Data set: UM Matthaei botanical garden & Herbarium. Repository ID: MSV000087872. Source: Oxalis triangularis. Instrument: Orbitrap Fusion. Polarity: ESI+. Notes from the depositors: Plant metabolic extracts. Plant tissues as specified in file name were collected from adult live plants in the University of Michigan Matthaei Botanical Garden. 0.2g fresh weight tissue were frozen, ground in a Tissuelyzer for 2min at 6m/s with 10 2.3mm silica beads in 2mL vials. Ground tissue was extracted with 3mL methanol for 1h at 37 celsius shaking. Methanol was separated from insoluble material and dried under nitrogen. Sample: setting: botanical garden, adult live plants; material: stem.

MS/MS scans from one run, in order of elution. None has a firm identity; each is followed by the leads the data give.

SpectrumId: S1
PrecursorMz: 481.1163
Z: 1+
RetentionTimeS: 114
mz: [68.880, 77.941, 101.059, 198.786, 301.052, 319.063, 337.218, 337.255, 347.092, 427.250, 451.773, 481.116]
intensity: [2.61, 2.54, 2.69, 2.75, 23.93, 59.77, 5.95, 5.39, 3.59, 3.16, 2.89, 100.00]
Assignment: Ion C16H26NaO15+, likely [M+Na]+ of C16H26O15; structure open. A better scan would help confirm this. Confidence 0.90.
Assigned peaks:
301.052 C10H14NaO9+ (loss of C6H12O6)
319.063 C10H16NaO10+ (loss of C6H10O5)
481.116 C16H26NaO15+ precursor

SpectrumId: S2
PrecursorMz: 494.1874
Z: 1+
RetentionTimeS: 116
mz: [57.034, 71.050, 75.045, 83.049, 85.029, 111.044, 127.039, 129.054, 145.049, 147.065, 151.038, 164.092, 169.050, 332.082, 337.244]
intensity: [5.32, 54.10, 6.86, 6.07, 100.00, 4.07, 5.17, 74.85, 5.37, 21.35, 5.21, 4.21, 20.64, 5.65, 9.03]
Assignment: [M+NH4]+ of C20H28O13; a weak lead is COc1cc(C(=O)O)ccc1OC1OC(CO)C(O)C(O)C1OC1OC(C)C(O)C(O)C1O or something close to it. Likely class: Tannins. Confidence 0.52.
Assigned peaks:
57.034 C3H5O+
71.050 C4H7O+
75.045 C3H7O2+
83.049 C5H7O+
85.029 C4H5O2+
111.044 C6H7O2+
127.039 C6H7O3+
129.054 C6H9O3+
145.049 C6H9O4+
147.065 C6H11O4+
151.038 C8H7O3+
164.092 C6H14NO4+
169.050 C8H9O4+
332.082 C9H18NO12+ (loss of C11H14O)

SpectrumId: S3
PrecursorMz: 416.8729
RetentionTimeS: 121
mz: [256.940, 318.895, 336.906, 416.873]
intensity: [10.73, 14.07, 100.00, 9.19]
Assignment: Reads as inorganic or metal-containing ion. Confidence 0.80.

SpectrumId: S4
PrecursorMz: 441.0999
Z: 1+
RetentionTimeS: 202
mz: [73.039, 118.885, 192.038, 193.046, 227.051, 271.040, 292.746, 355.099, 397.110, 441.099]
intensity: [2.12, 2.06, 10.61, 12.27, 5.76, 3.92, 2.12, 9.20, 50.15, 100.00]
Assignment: Ion C17H22NaO12+, likely [M+Na]+ of C17H22O12; structure open. Likely class: Organooxygen compounds. Another ion of the same compound would help confirm this. Confidence 0.89.
Assigned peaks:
355.099 C14H20NaO9+ (loss of C3H2O3)
397.110 C16H22NaO10+ (loss of CO2)
441.099 C17H22NaO12+ precursor

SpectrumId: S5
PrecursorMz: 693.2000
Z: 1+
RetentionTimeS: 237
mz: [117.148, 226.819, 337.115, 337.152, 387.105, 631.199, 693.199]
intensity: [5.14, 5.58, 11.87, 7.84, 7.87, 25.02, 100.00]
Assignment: Ion formula probably C30H38NaO17+. Confidence 0.82.
Assigned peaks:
337.115 C13H21O10+
387.105 C18H20NaO8+
631.199 C29H36NaO14+ (loss of CH2O3)
693.199 C30H38NaO17+ precursor

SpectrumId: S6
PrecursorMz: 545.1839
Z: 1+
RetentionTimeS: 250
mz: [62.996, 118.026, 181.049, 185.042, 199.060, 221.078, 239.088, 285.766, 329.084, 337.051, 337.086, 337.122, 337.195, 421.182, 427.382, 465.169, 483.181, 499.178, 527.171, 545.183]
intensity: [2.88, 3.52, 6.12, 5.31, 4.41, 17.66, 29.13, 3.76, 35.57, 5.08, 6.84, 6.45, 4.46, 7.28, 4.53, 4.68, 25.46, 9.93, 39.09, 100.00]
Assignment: Ion C22H34NaO14+, likely [M+Na]+ of C22H34O14; structure open. Confidence 0.90.
Assigned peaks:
181.049 C9H9O4+
185.042 C6H10NaO5+
199.060 C9H11O5+
221.078 C10H14NaO4+
239.088 C10H16NaO5+
329.084 C12H18NaO9+
421.182 C20H30NaO8+ (loss of C2H4O6)
499.178 C21H32NaO12+ (loss of CH2O2)
545.183 C22H34NaO14+ precursor

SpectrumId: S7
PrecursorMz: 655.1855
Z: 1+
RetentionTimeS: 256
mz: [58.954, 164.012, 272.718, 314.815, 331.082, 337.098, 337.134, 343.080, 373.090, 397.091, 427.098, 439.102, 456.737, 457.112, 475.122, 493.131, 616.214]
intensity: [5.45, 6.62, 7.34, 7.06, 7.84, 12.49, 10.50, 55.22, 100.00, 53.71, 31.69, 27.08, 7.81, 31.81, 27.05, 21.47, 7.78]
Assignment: Ion formula probably C29H35O17+. A better scan would help confirm this.

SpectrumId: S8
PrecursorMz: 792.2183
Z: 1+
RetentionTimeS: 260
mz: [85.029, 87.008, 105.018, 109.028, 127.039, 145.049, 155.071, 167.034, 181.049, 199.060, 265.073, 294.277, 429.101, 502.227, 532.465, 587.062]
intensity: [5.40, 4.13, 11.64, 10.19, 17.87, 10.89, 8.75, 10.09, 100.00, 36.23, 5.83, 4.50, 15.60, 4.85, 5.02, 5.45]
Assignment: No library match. No confident formula. Low-mass fragments fit 155.071 C8H11O3+, 105.018 C3H5O4+, 85.029 C4H5O2+.

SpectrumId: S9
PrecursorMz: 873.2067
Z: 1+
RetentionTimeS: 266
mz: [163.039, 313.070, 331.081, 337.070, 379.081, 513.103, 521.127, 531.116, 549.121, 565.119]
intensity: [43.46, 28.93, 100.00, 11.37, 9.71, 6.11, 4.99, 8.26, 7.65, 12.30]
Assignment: Ion formula probably C40H41O22+. Confidence 0.68.
Assigned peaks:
163.039 C9H7O3+
313.070 C17H13O6+
331.081 C17H15O7+
337.070 C19H13O6+
379.081 C21H15O7+
513.103 C25H21O12+
521.127 C24H25O13+
531.116 C25H23O13+
565.119 C25H25O15+

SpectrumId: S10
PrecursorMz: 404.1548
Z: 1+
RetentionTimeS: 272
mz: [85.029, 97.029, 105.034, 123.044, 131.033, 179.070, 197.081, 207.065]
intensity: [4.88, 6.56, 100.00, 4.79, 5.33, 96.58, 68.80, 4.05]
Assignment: [M+NH4]+ of C17H22O10; a weak lead is COC1C(C(=O)O)OC(OCC(O)COC(=O)c2ccccc2)C(O)C1O or something close to it. Likely class: Organooxygen compounds. Confidence 0.51.
Structure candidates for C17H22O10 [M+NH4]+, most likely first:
0.31 COC1C(C(=O)O)OC(OCC(O)COC(=O)c2ccccc2)C(O)C1O
0.05 COC(=O)C1OC(OCC(O)COC(=O)c2ccccc2)C(O)C(O)C1O (in silico)
0.64 other
Assigned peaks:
85.029 C4H5O2+
97.029 C5H5O2+
105.034 C7H5O+
123.044 C7H7O2+
131.033 C5H7O4+
179.070 C10H11O3+
197.081 C10H13O4+
207.065 C11H11O4+ (loss of C6H15NO6)

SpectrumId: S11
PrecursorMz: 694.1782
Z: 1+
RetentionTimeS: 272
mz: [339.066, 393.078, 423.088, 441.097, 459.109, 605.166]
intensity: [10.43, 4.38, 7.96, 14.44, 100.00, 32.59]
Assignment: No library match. No confident formula.

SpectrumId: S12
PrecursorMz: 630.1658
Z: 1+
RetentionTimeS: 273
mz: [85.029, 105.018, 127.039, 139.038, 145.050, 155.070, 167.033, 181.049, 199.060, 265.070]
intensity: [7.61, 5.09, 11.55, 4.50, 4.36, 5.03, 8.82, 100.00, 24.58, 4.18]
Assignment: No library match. Tentative formulas, best first: C26H32NO17+ (92% of fragment height). Top candidate: [M+NH4]+ of C26H28O17. Under C26H32NO17+: fragment formulas: 265.070 C13H13O6+, 199.060 C9H11O5+, 181.049 C9H9O4+, 167.033 C8H7O4+, 155.070 C8H11O3+, 145.050 C6H9O4+, 139.038 C7H7O3+, 127.039 C6H7O3+, 105.018 C3H5O4+, 85.029 C4H5O2+.

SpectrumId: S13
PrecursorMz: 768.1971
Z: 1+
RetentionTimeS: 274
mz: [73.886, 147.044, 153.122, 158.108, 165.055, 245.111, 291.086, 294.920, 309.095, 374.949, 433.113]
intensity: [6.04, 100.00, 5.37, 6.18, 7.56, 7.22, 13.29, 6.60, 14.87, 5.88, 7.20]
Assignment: Ion formula probably C31H39NNaO20+. Another ion of the same compound would help confirm this. Confidence 0.55.
Assigned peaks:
147.044 C9H7O2+
165.055 C9H9O3+
291.086 C15H15O6+
309.095 C13H18NaO7+

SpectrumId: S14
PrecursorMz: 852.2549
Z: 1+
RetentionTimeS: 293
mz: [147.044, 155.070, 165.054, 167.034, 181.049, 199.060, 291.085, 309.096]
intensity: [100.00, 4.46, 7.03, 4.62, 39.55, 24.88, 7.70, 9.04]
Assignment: Ion C38H46NO21+, likely [M+NH4]+ of C38H42O21; structure open. Likely class: Tannins. Confidence 0.87.
Assigned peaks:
147.044 C9H7O2+
155.070 C8H11O3+
165.054 C9H9O3+
167.034 C8H7O4+
181.049 C9H9O4+
199.060 C9H11O5+
291.085 C15H15O6+
309.096 C15H17O7+

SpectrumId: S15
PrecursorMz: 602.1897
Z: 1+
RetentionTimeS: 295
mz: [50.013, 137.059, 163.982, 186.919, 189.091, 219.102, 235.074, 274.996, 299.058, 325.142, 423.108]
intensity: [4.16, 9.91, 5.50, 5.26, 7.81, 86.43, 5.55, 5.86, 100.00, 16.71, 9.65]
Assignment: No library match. Tentative formulas, best first: C33H29N3NaO7+ (95% of fragment height).

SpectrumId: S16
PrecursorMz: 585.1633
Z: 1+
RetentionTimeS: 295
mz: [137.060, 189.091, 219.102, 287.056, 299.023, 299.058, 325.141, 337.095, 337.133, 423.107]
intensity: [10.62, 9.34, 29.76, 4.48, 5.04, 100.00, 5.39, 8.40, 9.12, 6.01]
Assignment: Ion formula probably C26H33O13S+. Confidence 0.74.
Assigned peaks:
137.060 C8H9O2+
189.091 C12H13O2+
219.102 C13H15O3+
287.056 C15H11O6+
299.023 C12H11O7S+
299.058 C13H15O6S+
337.095 C13H21O8S+
337.133 C14H25O7S+
423.107 C23H19O8+ (loss of C3H14O5S)

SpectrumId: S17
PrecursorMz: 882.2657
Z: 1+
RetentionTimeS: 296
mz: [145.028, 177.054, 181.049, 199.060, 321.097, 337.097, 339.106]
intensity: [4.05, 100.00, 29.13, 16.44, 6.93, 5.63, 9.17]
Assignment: Ion formula probably C37H49NNaO22+. Another ion of the same compound would help confirm this. Confidence 0.66.
Assigned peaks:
145.028 C9H5O2+
177.054 C10H9O3+
181.049 C9H9O4+
199.060 C9H11O5+
321.097 C16H17O7+

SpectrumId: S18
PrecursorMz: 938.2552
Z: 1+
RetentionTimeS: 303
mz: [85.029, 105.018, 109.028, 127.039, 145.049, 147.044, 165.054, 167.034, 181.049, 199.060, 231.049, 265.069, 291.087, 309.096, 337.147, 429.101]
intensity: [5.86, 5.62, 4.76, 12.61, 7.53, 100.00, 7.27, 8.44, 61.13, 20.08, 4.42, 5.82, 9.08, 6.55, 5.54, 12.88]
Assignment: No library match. No confident formula. Low-mass fragments fit 105.018 C3H5O4+, 85.029 C4H5O2+.

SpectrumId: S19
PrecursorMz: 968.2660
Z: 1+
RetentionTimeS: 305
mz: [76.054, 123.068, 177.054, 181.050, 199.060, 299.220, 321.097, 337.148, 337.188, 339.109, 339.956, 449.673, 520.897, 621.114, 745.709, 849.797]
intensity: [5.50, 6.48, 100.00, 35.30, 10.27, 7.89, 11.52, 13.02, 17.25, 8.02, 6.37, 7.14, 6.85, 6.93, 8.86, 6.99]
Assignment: Ion formula probably C42H50NO25+. Confidence 0.51.
Assigned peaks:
177.054 C10H9O3+
181.050 C9H9O4+
199.060 C9H11O5+
321.097 C16H17O7+
337.148 C14H25O9+
337.188 C18H27NO5+•
339.109 C16H19O8+
621.114 C20H29O22+

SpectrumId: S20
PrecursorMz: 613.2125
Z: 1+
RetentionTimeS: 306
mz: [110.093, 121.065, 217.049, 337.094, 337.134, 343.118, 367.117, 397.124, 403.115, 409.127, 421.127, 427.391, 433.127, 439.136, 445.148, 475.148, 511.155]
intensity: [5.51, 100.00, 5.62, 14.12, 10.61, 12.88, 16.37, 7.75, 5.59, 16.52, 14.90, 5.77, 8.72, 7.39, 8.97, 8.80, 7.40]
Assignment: Ion C28H37O15+, likely [M+H]+ of C28H36O15; structure open. Confidence 0.89.
Structure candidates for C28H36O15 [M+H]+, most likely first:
0.16 COc1ccc(CCC(=O)c2c(O)c(C3OC(CO)C(O)C(O)C3O)c(O)c(C3OC(CO)C(O)C(O)C3O)c2O)cc1 (in silico)
0.84 other
Assigned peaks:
121.065 C8H9O+
217.049 C12H9O4+
343.118 C19H19O6+
433.127 C25H21O7+ (loss of C3H16O8)
445.148 C23H25O9+ (loss of C5H12O6)
475.148 C20H27O13+ (loss of C8H10O2)

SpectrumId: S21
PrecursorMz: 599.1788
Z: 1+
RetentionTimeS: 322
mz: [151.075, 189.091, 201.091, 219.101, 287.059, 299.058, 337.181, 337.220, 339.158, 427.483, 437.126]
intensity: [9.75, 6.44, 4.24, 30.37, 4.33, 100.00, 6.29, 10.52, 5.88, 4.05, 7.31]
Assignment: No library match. Tentative formulas, best first: C27H35O13S+ (76% of fragment height). Top candidate: [M+H]+ of C27H34O13S. Under C27H35O13S+: peaks explained: 437.126 C21H25O8S+, 339.158 C21H23O4+, 337.181 C22H25O3+, 299.058 C13H15O6S+, 287.059 C12H15O6S+, 219.101 C13H15O3+, 201.091 C13H13O2+, 189.091 C12H13O2+, 151.075 C9H11O2+.

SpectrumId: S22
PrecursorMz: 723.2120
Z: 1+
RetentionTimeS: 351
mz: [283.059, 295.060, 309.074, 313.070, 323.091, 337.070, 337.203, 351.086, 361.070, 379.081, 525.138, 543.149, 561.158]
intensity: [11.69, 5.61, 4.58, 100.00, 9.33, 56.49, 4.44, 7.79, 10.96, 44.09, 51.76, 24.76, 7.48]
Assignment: Ion C33H39O18+, likely [M+H]+ of C33H38O18; structure open. Confidence 0.71.
Assigned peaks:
283.059 C16H11O5+
295.060 C17H11O5+
313.070 C17H13O6+
323.091 C19H15O5+
337.070 C19H13O6+
337.203 C19H29O5+
351.086 C20H15O6+
361.070 C21H13O6+
379.081 C21H15O7+
525.138 C27H25O11+ (loss of C6H14O7)
543.149 C27H27O12+ (loss of C6H12O6)
561.158 C27H29O13+ (loss of C6H10O5)
